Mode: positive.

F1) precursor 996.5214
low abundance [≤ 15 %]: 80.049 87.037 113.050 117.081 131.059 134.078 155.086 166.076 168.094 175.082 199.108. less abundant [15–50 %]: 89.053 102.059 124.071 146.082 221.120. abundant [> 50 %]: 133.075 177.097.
Small ions: 155.086 C12H11+, 146.082 C6H12NO3+. No formula scored well. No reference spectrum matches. RT 334 s.

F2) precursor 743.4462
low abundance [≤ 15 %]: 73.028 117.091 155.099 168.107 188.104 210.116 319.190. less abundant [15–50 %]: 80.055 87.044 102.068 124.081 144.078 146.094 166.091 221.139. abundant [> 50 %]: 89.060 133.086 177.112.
Small ions: 89.060 C4H9O2+, 87.044 C4H7O2+, 73.028 C3H5O2+. Commonly read as 89.060 (polyethylene glycol unit), though other structures fit. No formula scored well. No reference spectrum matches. RT 341 s.

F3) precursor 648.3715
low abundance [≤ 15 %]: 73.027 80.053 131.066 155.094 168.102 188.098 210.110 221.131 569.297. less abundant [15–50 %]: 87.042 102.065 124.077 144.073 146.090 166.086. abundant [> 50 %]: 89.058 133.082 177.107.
Small ions: 124.077 C7H10NO+, 102.065 C3H8N3O+. No formula scored well. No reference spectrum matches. RT 344 s.

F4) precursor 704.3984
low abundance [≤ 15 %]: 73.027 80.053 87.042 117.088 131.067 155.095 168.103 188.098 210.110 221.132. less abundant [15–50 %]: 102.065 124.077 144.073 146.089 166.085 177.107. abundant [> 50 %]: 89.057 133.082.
Small ions: 124.077 C7H10NO+, 102.065 C3H8N3O+. No formula scored well. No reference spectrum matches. RT 344 s.

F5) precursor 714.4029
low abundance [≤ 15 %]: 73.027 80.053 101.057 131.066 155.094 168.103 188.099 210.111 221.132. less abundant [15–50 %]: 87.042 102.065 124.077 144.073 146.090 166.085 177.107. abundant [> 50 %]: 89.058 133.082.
Small ions: 124.077 C7H10NO+, 102.065 C3H8N3O+. No formula scored well. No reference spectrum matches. RT 344 s.

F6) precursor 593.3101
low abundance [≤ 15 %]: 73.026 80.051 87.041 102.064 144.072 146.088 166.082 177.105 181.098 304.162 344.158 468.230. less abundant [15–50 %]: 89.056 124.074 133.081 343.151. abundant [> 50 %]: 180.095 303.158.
No formula scored well. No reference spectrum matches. RT 345 s.

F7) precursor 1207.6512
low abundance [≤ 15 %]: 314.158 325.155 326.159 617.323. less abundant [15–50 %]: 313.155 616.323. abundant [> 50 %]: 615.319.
The ion is C66H88N8NaO12+. Some main peaks are unassigned, so the spectrum may be mixed. RT 350 s.

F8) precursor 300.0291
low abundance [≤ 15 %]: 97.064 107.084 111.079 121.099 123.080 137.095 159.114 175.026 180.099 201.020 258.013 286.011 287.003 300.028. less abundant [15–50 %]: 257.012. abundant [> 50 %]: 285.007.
Tentative formulas, best first: C10H10N3O6S+ (score 0.58, explains 68%). The first would be C10H9N3O6S as [M+H]+. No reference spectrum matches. RT 362 s.

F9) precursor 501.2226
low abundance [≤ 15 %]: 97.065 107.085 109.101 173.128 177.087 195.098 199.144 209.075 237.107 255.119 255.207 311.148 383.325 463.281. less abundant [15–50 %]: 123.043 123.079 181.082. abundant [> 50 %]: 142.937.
No formula scored well. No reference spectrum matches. RT 370 s.

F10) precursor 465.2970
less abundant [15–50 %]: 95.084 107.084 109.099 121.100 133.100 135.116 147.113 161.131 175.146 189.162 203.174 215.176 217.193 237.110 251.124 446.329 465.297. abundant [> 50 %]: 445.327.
Tentative composition C30H41O4+. The call may need more than this one scan. Some main peaks are unassigned, so the spectrum may be mixed. RT 395 s.

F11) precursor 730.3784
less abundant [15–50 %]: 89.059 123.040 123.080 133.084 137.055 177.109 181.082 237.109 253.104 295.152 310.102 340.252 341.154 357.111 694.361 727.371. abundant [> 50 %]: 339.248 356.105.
Precursor loses 2 H2O to 694.361. Small ions: 89.059 C4H9O2+. Commonly read as 89.059 (polyethylene glycol unit), though other structures fit. No formula scored well. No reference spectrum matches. RT 398 s.

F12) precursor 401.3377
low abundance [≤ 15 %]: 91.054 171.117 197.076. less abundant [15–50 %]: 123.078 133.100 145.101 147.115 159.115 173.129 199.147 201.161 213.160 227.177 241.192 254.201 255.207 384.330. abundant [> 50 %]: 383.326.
The ion is C27H45O2+. A better scan would help confirm this. Some main peaks are unassigned, so the spectrum may be mixed. RT 403 s.

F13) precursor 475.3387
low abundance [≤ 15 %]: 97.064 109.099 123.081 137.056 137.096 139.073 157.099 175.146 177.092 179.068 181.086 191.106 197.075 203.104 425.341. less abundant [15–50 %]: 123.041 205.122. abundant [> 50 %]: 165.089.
Tentative composition C29H47O5+. A better scan would help confirm this. Some main peaks are unassigned, so the spectrum may be mixed. RT 425 s.

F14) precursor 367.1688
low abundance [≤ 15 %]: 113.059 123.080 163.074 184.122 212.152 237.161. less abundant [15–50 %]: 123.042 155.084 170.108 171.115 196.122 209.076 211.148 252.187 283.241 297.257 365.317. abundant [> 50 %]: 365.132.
No formula scored well. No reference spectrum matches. RT 427 s.

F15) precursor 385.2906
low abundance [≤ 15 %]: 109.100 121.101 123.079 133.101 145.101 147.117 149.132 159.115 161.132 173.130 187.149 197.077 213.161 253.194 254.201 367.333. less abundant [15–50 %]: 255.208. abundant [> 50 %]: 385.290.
Small ions: 147.117 C11H15+. No formula scored well. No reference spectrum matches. RT 446 s.

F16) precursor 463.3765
low abundance [≤ 15 %]: 137.095 [C9H13O+] 166.094 205.122 [C13H17O2+] 206.125 461.326. abundant [> 50 %]: 165.090 [C10H13O2+].
Tentative composition C29H51O4+. This ion alone may not settle the call. (p = 0.74). RT 474 s.

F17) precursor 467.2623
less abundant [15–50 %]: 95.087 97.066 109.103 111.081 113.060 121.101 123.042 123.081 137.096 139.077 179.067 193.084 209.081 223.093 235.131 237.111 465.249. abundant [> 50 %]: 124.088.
Small ions: 95.087 C7H11+. No formula scored well. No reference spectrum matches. RT 656 s.

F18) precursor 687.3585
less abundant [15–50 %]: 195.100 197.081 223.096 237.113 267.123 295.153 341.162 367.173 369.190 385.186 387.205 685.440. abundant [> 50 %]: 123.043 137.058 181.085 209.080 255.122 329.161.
Tentative formulas, best first: C32H56NaO14+ (score 0.08, explains 95%). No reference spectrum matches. RT 749 s.

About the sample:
Organism or sample type: Homo sapiens
Acquired on: maXis
Extract: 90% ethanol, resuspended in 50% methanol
Material: feces (swab extract)
Method: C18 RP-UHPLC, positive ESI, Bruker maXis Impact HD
Project: feeding study
